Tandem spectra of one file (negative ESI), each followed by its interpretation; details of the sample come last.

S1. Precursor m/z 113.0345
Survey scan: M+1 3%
57.003(109);
63.929(107);
64.086(106);
65.969(109);
96.008(999) [C4H2NO2- (NH3 lost)];
113.034(161) [precursor]
-> Ion C4H5N2O2-, likely [M-H]- of C4H6N2O2; structure open. A better scan would help confirm this. Estimated probability 0.72. Retention time: 9.1 min. Collision energy 30.
Candidates for C4H6N2O2 [M-H]-, with the chance of each: 0.11 3-Cyanoalanine, N#CCC(N)C(=O)O; 0.07 muscimol, NCc1cc(=O)[nH]o1; 0.06 3-amino-5-hydroxy-3,4-dihydropyrrol-2-one, NC1CC(O)=NC1=O; 0.05 2,5-Diketopiperazine, OC1=NCC(O)=NC1; 0.03 N#CCC(O)C(N)=O (in silico); 0.68 other

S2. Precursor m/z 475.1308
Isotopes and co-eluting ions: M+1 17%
71.013(63) [C3H3O2-];
115.002(239) [C4H3O4-];
133.013(999) [C4H5O5-]
-> Ion formula probably C16H27O16-. Estimated probability 0.51. Retention time: 8.9 min. Collision energy 30.

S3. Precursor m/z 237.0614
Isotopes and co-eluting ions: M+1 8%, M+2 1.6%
87.008(999) [C3H3O3- (C5H10O5 lost)];
129.018(204) [C5H5O4- (C3H8O4 lost)];
237.061(46) [precursor]
-> [M-H]- of C8H14O8; best candidate, uncertain: O=C(O)C(=O)CC(O)C(O)C(O)C(O)CO. Estimated probability 0.52. Retention time: 9.1 min. Collision energy 30.
Candidates for C8H14O8 [M-H]-, with the chance of each: 0.52 O=C(O)C(=O)CC(O)C(O)C(O)C(O)CO; 0.26 3-Deoxy-manno-oct-2-ulosonic acid, O=C(O)C1(O)CC(O)C(O)C(C(O)CO)O1; 0.22 other

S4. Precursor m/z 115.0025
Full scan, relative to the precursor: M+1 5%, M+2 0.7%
71.013(999) [C3H3O2- (CO2 lost)];
115.003(116) [precursor]
-> Ion C4H3O4-, likely [M-H]- of C4H4O4; structure open. A better scan would help confirm this. Estimated probability 0.79. Retention time: 9.0 min. Collision energy 30.
Candidates for C4H4O4 [M-H]-, with the chance of each: 0.33 Fumaric acid, O=C(O)C=CC(=O)O; 0.03 3-hydroxy-4-oxobut-2-enoic acid, O=CC(O)=CC(=O)O; 0.03 2-methyl-3-oxooxirane-2-carboxylic acid, CC1(C(=O)O)OC1=O; 0.61 other

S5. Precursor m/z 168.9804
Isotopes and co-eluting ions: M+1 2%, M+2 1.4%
71.013(543) [C3H3O2- (H2O4S lost)];
80.964(122) [HO3S- (C3H4O3 lost)];
150.970(744) [C3H3O5S- (H2O lost)];
168.980(999) [precursor]
-> [M-H]- of C3H6O6S, probably 3-sulfolactic acid, O=C(O)C(O)CS(=O)(=O)O. Estimated probability 0.77. Retention time: 9.1 min. Collision energy 30.
Candidates for C3H6O6S [M-H]-, with the chance of each: 0.77 3-sulfolactic acid, O=C(O)C(O)CS(=O)(=O)O; 0.23 other

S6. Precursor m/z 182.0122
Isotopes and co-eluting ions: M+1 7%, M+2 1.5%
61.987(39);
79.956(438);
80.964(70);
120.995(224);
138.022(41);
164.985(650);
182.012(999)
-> Reads as inorganic or metal-containing ion. Estimated probability 0.80. Retention time: 9.2 min. Collision energy 30.

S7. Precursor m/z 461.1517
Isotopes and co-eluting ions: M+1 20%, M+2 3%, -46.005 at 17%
59.013(468) [C2H3O2-];
71.013(295) [C3H3O2-];
89.023(417) [C3H5O3-];
101.023(335) [C4H5O3-];
113.023(188) [C5H5O3-];
119.034(106) [C4H7O4-];
125.024(84) [C6H5O3-];
179.056(117) [C6H11O6-];
235.083(79);
415.146(999)
-> Ion formula C16H29O15-; adduct and structure open. Class: Glycerolipids. Estimated probability 0.99. Retention time: 9.2 min. Collision energy 30.

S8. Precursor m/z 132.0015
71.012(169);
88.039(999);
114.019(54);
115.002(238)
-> No annotation. The spectrum may be mixed. Retention time: 9.2 min. Collision energy 30.

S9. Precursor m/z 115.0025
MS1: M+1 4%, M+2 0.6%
71.013(999) [C3H3O2- (CO2 lost)];
115.003(100) [precursor]
-> Ion C4H3O4-, likely [M-H]- of C4H4O4; structure open. A better scan would help confirm this. Estimated probability 0.82. Retention time: 8.9 min. Collision energy 30.
Candidates for C4H4O4 [M-H]-, with the chance of each: 0.33 Fumaric acid, O=C(O)C=CC(=O)O; 0.03 3-hydroxy-4-oxobut-2-enoic acid, O=CC(O)=CC(=O)O; 0.64 other

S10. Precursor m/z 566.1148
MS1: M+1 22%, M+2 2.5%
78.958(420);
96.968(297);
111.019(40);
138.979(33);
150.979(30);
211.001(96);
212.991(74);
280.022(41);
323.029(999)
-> Tentative formulas, best first: C16H30N3O15P2- (100% of fragment height). Retention time: 9.1 min. Collision energy 30.

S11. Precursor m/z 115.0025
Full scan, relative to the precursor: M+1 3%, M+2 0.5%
71.013(999) [C3H3O2- (CO2 lost)];
115.003(132) [precursor]
-> Ion C4H3O4-, likely [M-H]- of C4H4O4; structure open. A better scan would help confirm this. Estimated probability 0.71. Retention time: 9.0 min. Collision energy 30.
Candidates for C4H4O4 [M-H]-, with the chance of each: 0.33 Fumaric acid, O=C(O)C=CC(=O)O; 0.03 3-hydroxy-4-oxobut-2-enoic acid, O=CC(O)=CC(=O)O; 0.64 other

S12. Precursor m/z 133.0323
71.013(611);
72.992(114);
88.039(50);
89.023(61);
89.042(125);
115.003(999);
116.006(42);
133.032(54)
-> [M-H]- of C4H7NO4; a weak lead is Aspartic acid, NC(CC(=O)O)C(=O)O or something close to it. The selected precursor is its M+1 isotope peak. Estimated probability 0.64. The spectrum may be mixed. Retention time: 9.1 min. Collision energy 30.

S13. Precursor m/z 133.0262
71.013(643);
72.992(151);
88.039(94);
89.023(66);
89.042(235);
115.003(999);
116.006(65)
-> Fragments with one fitting formula: 71.013 C3H3O2-. The spectrum may be mixed. Retention time: 9.1 min. Collision energy 30.

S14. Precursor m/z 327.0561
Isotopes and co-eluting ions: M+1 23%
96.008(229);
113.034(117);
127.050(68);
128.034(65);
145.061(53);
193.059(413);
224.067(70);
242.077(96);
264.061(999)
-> Fragments with one fitting formula: 128.034 C5H6NO3-. Tentative formulas, best first: C15H11N4O3S- (91% of fragment height). Retention time: 9.1 min. Collision energy 30.

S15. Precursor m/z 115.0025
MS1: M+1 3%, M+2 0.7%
71.013(999) [C3H3O2- (CO2 lost)];
115.002(105) [precursor]
-> Ion C4H3O4-, likely [M-H]- of C4H4O4; structure open. A better scan would help confirm this. Estimated probability 0.80. Retention time: 9.2 min. Collision energy 30.
Candidates for C4H4O4 [M-H]-, with the chance of each: 0.31 Fumaric acid, O=C(O)C=CC(=O)O; 0.03 3-hydroxy-4-oxobut-2-enoic acid, O=CC(O)=CC(=O)O; 0.03 2-methyl-3-oxooxirane-2-carboxylic acid, CC1(C(=O)O)OC1=O; 0.63 other

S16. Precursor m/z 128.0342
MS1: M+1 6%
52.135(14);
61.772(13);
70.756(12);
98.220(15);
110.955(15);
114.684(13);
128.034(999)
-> Ion formula probably C5H6NO3-. A better scan would help confirm this. Retention time: 9.0 min. Collision energy 30.

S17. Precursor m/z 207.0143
55.018(201) [C3H3O- (C3H4O7 lost)];
59.013(999) [C2H3O2- (C4H4O6 lost)];
75.007(312) [C2H3O3- (C4H4O5 lost)];
85.028(138) [C4H5O2- (C2H2O6 lost)];
87.007(82) [C3H3O3- (C3H4O5 lost)];
117.018(125) [C4H5O4- (C2H2O4 lost)];
129.018(754) [C5H5O4- (CH2O4 lost)];
135.029(740) [C4H7O5- (C2O3 lost)];
147.029(429);
165.040(67)
-> Ion C6H7O8-, likely [M-H]- of C6H8O8; structure open. Estimated probability 0.82. The spectrum may be mixed. Retention time: 9.2 min. Collision energy 30.
Candidates for C6H8O8 [M-H]-, with the chance of each: 0.29 3,4-dihydroxy-2-oxalooxybutanoic acid, O=C(O)C(=O)OC(C(=O)O)C(O)CO; 0.71 other

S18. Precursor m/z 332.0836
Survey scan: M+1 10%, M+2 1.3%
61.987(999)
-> Ion formula C9H18NO12-; adduct and structure open. A better scan would help confirm this. Estimated probability 0.95. Retention time: 8.8 min. Collision energy 30.

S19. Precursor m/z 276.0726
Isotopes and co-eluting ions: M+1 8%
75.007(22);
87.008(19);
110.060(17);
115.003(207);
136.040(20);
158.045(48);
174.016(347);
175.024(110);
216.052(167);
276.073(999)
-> Fragments with one fitting formula: 115.003 C4H3O4-, 87.008 C3H3O3-, 75.007 C2H3O3-. Retention time: 9.1 min. Collision energy 30.

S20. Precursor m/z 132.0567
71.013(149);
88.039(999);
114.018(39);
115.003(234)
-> Ion formula probably C7H6N3-. Much of the strong signal is not assigned to this ion. The spectrum may be mixed. Retention time: 9.1 min. Collision energy 30.

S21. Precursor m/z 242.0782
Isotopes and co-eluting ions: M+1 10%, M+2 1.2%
96.008(999) [C4H2NO2- (C5H10N2O3 lost)];
113.034(775) [C4H5N2O2- (C5H7NO3 lost)];
127.050(432) [C5H7N2O2- (C4H5NO3 lost)];
127.087(86) [C6H11N2O- (C3HNO4 lost)];
128.034(585) [C5H6NO3- (C4H6N2O2 lost)];
145.061(215) [C5H9N2O3- (C4H3NO2 lost)];
171.077(237) [C7H11N2O3- (C2HNO2 lost)];
206.057(211) [C9H8N3O3- (2 H2O lost)];
224.068(301);
242.078(158) [precursor]
-> [M-H]- of C9H13N3O5, probably gamma-Glutamyl-beta-cyanoalanine, N#CCC(NC(=O)CCC(N)C(=O)O)C(=O)O. Class: Carboxylic acids and derivatives. Estimated probability 0.81. Retention time: 9.1 min. Collision energy 30.
Candidates for C9H13N3O5 [M-H]-, with the chance of each: 0.81 gamma-Glutamyl-beta-cyanoalanine, N#CCC(NC(=O)CCC(N)C(=O)O)C(=O)O; 0.19 other

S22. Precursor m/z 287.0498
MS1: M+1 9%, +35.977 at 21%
88.039(82) [C3H6NO2- (C5H6NNaO6 lost)];
115.002(34);
132.029(999) [C4H6NO4- (C4H6NNaO4 lost)];
287.050(51) [precursor]
-> Ion formula probably C8H12N2NaO8-. Another ion of the same compound would help confirm this. Estimated probability 0.67. Retention time: 9.1 min. Collision energy 30.

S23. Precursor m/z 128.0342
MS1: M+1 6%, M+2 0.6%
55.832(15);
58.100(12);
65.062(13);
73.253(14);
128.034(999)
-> Ion formula C5H6NO3-; adduct and structure open. A better scan would help confirm this. Retention time: 8.8 min. Collision energy 30.

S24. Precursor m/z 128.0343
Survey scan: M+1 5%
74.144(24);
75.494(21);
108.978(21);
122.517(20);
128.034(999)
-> Ion formula C5H6NO3-; adduct and structure open. A better scan would help confirm this. Retention time: 9.2 min. Collision energy 30.

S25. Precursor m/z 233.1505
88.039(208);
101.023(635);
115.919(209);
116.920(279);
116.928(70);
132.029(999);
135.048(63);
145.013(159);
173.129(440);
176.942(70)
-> Losses from the precursor: C2H4O2 to 173.129. Fragments with one fitting formula: 101.023 C4H5O3-, 88.039 C3H6NO2-. Retention time: 9.2 min. Collision energy 30.

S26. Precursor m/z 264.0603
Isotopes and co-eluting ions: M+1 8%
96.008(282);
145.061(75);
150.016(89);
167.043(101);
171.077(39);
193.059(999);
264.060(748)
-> Tentative formulas, best first: C11H10N3O5- (76% of fragment height). Retention time: 9.1 min. Collision energy 30.

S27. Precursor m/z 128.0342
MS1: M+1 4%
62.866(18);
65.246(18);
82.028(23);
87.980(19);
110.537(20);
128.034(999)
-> Ion formula probably C5H6NO3-. A better scan would help confirm this. Retention time: 9.0 min. Collision energy 30.

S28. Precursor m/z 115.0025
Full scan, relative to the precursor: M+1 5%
71.013(999) [C3H3O2- (CO2 lost)];
115.003(90) [precursor]
-> Ion C4H3O4-, likely [M-H]- of C4H4O4; structure open. A better scan would help confirm this. Estimated probability 0.80. Retention time: 9.2 min. Collision energy 30.
Candidates for C4H4O4 [M-H]-, with the chance of each: 0.31 Fumaric acid, O=C(O)C=CC(=O)O; 0.03 3-hydroxy-4-oxobut-2-enoic acid, O=CC(O)=CC(=O)O; 0.03 2-methyl-3-oxooxirane-2-carboxylic acid, CC1(C(=O)O)OC1=O; 0.63 other

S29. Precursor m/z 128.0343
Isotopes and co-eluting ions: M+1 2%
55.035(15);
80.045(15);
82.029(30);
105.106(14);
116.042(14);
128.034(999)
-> Ion formula probably C5H6NO3-. Retention time: 9.1 min. Collision energy 30.

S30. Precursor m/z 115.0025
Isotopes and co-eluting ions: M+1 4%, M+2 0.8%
71.013(999) [C3H3O2- (CO2 lost)];
115.002(45) [precursor]
-> Ion C4H3O4-, likely [M-H]- of C4H4O4; structure open. A better scan would help confirm this. Estimated probability 0.71. Retention time: 9.1 min. Collision energy 30.
Candidates for C4H4O4 [M-H]-, with the chance of each: 0.33 Fumaric acid, O=C(O)C=CC(=O)O; 0.03 3-hydroxy-4-oxobut-2-enoic acid, O=CC(O)=CC(=O)O; 0.64 other

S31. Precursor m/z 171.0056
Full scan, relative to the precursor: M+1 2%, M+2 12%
78.958(999) [O3P- (C3H8O3 lost)];
96.968(62) [H2O4P- (C3H6O2 lost)];
171.006(242) [precursor]
-> [M-H]- of C3H9O6P; best candidate, uncertain: Glycerol 3-phosphate, O=P(O)(O)OCC(O)CO. Estimated probability 0.53. Retention time: 8.9 min. Collision energy 30.
Candidates for C3H9O6P [M-H]-, with the chance of each: 0.53 Glycerol 3-phosphate, O=P(O)(O)OCC(O)CO; 0.23 Glycerol 2-phosphate, O=P(O)(O)OC(CO)CO; 0.24 other

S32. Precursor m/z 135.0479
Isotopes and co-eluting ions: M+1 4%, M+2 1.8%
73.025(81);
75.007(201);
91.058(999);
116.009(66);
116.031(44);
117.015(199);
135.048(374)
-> Losses from the precursor: CO2 to 91.058. Tentative formulas, best first: C5H11O2S- (36% of fragment height). Retention time: 9.1 min. Collision energy 30.

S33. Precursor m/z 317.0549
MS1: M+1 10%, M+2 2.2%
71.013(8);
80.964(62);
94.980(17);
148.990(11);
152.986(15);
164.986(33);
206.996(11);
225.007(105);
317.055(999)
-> Tentative formulas, best first: C9H17O10S- (100% of fragment height); C10H13N4O6S- (100% of fragment height). Top candidate: [M-H]- of C9H18O10S. If C9H17O10S-: fragments: 225.007 C6H9O7S-, 206.996 C6H7O6S-, 164.986 C4H5O5S-, 152.986 C3H5O5S-, 148.990 C4H5O4S-, 94.980 CH3O3S-, 80.964 HO3S-, 71.013 C3H3O2-. Retention time: 8.9 min. Collision energy 30.

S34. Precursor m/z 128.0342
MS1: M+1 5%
82.029(20) [C4H4NO- (CH2O2 lost)];
84.959(17);
128.034(999) [precursor]
-> Ion formula C5H6NO3-; adduct and structure open. A better scan would help confirm this. Estimated probability 0.97. Retention time: 8.9 min. Collision energy 30.

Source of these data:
Species: Arabidopsis thaliana
Acquired on: Thermo Q Exactive HF hybrid Orbitrap
Method: HILIC amide, negative mode
Material: plant tissue
Project: Arabidopsis Nit1 knockout metabolomics
Accession: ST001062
